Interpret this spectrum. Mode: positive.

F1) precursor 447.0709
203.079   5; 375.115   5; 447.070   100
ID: Composition C16H22Cl2N2NaO7+; not identified further. Another ion of the same compound would help confirm this. RT 3.8 min.

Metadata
Sample origin: Burkholderia
Instrument: impact
Extract: ethyl acetate
Strain: Burkholderia multivorans CF-1
Medium: LB
Time: 48 h
Title: Burkholderia trimethoprim LB
Keywords: Burkholderia, Trimethoprim
